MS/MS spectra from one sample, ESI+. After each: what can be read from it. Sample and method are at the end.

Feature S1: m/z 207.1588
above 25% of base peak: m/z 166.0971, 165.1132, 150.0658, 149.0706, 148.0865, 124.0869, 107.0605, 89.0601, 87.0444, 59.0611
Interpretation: Small ions: 124.0869 C6H10N3+, 107.0605 C6H7N2+, 89.0601 C4H9O2+, 59.0611 C2H7N2+. Often a marker: 89.0601 (polyethylene glycol unit); isomers are possible. It comes off at 14.4 min.

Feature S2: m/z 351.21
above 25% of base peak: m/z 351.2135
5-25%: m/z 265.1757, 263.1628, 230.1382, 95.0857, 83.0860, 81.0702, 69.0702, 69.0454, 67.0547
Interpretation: Small ions: 95.0857 C7H11+, 83.0860 C6H11+, 81.0702 C6H9+, 69.0702 C5H9+, 69.0454 C3H5N2+, 67.0547 C5H7+. It comes off at 14.4 min.

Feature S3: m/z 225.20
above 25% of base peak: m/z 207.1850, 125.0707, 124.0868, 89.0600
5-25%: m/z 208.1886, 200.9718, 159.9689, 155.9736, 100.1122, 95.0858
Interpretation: Not annotated. It comes off at 14.4 min.

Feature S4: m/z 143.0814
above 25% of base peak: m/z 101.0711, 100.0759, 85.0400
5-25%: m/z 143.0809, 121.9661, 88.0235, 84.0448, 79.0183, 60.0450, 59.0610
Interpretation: Small ions: 101.0711 C4H9N2O+, 100.0759 C5H10NO+, 85.0400 C3H5N2O+, 84.0448 C4H6NO+, 60.0450 C2H6NO+, 59.0610 C2H7N2+. It comes off at 14.4 min.

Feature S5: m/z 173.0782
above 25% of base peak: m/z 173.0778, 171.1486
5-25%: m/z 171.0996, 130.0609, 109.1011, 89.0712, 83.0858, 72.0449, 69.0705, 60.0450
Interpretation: No annotation. It comes off at 14.4 min.

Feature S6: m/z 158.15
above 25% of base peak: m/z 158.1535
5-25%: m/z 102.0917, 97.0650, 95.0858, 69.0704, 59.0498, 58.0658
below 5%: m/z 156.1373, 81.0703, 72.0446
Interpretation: No confident match or formula. It comes off at 14.4 min.

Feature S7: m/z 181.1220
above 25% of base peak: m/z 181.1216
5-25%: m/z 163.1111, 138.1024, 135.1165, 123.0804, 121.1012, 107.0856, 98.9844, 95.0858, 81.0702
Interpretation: Small ions: 138.1024 C7H12N3+, 135.1165 C10H15+, 121.1012 C9H13+, 107.0856 C8H11+, 95.0858 C7H11+, 81.0702 C6H9+. It comes off at 14.5 min.

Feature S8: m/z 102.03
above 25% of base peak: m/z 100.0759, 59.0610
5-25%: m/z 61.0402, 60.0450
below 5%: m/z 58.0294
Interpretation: Unassigned. It comes off at 14.5 min.

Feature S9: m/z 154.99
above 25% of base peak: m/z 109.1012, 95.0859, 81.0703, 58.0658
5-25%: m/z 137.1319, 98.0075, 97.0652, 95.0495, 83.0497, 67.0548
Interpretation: No confident match or formula. It comes off at 14.5 min.

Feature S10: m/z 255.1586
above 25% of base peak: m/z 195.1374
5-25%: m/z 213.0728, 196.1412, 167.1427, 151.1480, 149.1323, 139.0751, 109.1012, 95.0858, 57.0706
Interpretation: Small ions: 151.1480 C11H19+, 149.1323 C11H17+, 109.1012 C8H13+, 95.0858 C7H11+, 57.0706 C4H9+. It comes off at 14.5 min.

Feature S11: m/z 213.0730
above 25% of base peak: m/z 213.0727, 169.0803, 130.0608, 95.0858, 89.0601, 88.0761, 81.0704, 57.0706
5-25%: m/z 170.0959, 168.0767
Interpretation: Small ions: 168.0767 C7H10N3O2+, 89.0601 C4H9O2+, 81.0704 C6H9+, 57.0706 C4H9+. Often a marker: 89.0601 (polyethylene glycol unit); isomers are possible. It comes off at 14.5 min.

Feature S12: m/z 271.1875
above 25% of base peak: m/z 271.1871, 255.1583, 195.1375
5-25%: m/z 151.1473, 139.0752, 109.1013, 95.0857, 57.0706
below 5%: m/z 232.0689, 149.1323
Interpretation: Small ions: 57.0706 C4H9+. It comes off at 14.5 min.

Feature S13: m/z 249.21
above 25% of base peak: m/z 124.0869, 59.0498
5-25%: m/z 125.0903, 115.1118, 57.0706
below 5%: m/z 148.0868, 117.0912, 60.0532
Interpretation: Small ions: 57.0706 C4H9+. It comes off at 14.5 min.

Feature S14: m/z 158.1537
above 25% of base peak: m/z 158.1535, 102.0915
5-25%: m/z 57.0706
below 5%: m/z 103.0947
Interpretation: Small ions: 102.0915 C5H12NO+, 57.0706 C4H9+. It comes off at 14.5 min.

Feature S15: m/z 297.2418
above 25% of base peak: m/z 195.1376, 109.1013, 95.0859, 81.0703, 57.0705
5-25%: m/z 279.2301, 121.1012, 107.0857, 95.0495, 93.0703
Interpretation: Small ions: 121.1012 C9H13+, 109.1013 C8H13+, 107.0857 C8H11+, 95.0859 C7H11+, 95.0495 C6H7O+, 93.0703 C7H9+, 81.0703 C6H9+, 57.0705 C4H9+. It comes off at 14.6 min.

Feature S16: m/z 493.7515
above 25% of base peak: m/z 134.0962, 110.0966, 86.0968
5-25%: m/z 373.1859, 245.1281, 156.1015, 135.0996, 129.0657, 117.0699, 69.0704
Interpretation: Small ions: 134.0962 C9H12N+, 129.0657 C5H9N2O2+, 117.0699 C9H9+, 110.0966 C7H12N+, 86.0968 C5H12N+, 69.0704 C5H9+. It comes off at 14.6 min.

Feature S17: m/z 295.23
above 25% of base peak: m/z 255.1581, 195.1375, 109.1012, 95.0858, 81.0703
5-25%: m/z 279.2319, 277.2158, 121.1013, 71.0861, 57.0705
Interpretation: Small ions: 95.0858 C7H11+, 81.0703 C6H9+, 71.0861 C5H11+, 57.0705 C4H9+. It comes off at 14.6 min.

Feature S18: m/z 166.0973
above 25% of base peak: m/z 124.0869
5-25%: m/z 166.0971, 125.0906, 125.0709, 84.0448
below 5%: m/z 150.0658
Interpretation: Small ions: 125.0709 C6H9N2O+, 124.0869 C6H10N3+, 84.0448 C4H6NO+. It comes off at 14.6 min.

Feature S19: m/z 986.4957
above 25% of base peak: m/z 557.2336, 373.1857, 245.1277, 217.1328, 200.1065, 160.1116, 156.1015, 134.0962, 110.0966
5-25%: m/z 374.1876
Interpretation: Small ions: 134.0962 C9H12N+, 110.0966 C7H12N+. It comes off at 14.6 min.

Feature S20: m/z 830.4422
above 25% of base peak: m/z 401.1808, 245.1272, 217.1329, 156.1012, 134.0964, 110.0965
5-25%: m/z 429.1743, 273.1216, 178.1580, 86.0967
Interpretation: Small ions: 134.0964 C9H12N+, 110.0965 C7H12N+, 86.0967 C5H12N+. Often a marker: 86.0967 (leucine or isoleucine immonium); isomers are possible. It comes off at 14.6 min.

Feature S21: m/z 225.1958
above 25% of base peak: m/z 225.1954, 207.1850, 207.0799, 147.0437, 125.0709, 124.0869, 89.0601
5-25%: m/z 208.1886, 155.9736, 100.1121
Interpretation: Small ions: 100.1121 C6H14N+. It comes off at 14.6 min.

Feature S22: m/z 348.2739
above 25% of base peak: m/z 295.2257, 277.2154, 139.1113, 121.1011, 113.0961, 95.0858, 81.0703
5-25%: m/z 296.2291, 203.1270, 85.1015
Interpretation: Small ions: 121.1011 C9H13+, 113.0961 C7H13O+, 95.0858 C7H11+, 85.1015 C6H13+, 81.0703 C6H9+. It comes off at 14.7 min.

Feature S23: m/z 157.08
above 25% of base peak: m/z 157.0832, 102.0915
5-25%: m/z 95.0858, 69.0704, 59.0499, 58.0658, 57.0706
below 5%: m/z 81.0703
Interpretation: Small ions: 95.0858 C7H11+, 69.0704 C5H9+, 58.0658 C3H8N+, 57.0706 C4H9+. It comes off at 14.7 min.

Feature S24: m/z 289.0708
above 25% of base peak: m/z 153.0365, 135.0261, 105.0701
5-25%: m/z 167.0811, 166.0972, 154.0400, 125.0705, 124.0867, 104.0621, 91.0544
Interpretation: Small ions: 124.0867 C6H10N3+, 105.0701 C8H9+, 91.0544 C7H7+. It comes off at 14.7 min.

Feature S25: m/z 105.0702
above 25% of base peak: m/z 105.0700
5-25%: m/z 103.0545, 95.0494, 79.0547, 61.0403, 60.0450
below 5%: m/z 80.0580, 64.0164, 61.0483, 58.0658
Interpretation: Small ions: 103.0545 C8H7+, 79.0547 C6H7+. It comes off at 14.7 min.

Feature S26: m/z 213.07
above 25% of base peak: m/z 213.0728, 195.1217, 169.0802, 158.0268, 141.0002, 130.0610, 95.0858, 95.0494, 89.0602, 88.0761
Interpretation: Small ions: 95.0858 C7H11+, 95.0494 C6H7O+, 88.0761 C4H10NO+. It comes off at 14.7 min.

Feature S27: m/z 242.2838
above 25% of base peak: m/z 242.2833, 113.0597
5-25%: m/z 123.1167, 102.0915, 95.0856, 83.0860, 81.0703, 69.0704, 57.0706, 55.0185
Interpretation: Small ions: 57.0706 C4H9+. It comes off at 14.8 min.

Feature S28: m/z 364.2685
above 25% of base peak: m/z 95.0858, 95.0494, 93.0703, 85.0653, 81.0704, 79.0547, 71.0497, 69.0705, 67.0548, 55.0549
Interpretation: Small ions: 95.0858 C7H11+, 95.0494 C6H7O+, 93.0703 C7H9+, 85.0653 C5H9O+, 81.0704 C6H9+, 79.0547 C6H7+, 71.0497 C4H7O+, 69.0705 C5H9+, 67.0548 C5H7+, 55.0549 C4H7+. It comes off at 14.8 min.

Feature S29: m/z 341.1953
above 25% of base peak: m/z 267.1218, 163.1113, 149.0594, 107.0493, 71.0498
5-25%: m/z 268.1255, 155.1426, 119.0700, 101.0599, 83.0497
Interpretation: Small ions: 119.0700 C5H11O3+, 107.0493 C7H7O+, 101.0599 C5H9O2+, 83.0497 C5H7O+, 71.0498 C4H7O+. It comes off at 14.9 min.

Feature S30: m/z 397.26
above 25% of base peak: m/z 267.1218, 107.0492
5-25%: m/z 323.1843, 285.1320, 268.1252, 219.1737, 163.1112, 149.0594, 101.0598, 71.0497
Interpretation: Small ions: 107.0492 C7H7O+, 101.0598 C5H9O2+, 71.0497 C4H7O+. It comes off at 14.9 min.

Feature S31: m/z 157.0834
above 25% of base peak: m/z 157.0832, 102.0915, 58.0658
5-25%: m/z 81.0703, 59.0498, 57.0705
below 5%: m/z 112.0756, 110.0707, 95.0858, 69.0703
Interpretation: Small ions: 59.0498 C3H7O+, 57.0705 C4H9+. It comes off at 14.9 min.

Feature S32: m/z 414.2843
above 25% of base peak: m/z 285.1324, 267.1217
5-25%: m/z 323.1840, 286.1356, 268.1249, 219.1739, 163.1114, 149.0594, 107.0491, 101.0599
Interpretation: Small ions: 107.0491 C7H7O+, 101.0599 C5H9O2+. It comes off at 14.9 min.

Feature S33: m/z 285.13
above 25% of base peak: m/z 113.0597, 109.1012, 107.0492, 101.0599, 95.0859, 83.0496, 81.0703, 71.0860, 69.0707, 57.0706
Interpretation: Small ions: 113.0597 C6H9O2+, 109.1012 C8H13+, 107.0492 C7H7O+, 101.0599 C5H9O2+, 95.0859 C7H11+, 83.0496 C5H7O+, 81.0703 C6H9+, 71.0860 C5H11+, 69.0707 C5H9+, 57.0706 C4H9+. It comes off at 14.9 min.

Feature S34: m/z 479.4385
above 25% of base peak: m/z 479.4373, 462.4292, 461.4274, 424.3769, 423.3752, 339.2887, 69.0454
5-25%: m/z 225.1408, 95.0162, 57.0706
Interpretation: Small ions: 69.0454 C3H5N2+, 57.0706 C4H9+. It comes off at 14.9 min.

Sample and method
Organism or sample type: Streptomyces griseoflavus
Acquired on: Q Exactive
Preparation in this study: LC-purified hormaomycin analysed on a Q Exactive mass spectrometer.
Study design: LC-MS analysis of a liquid chromatography purified hormaomycin sample from Streptomyces griseoflavus W384. The single run serves as a reference for the natural product hormaomycin.
Run details: run type: standard; method: Q Exactive; material: hormaomycin (LC purified); strain: W384
Title: hormaomycin (Streptomyces griseoflavus W384)
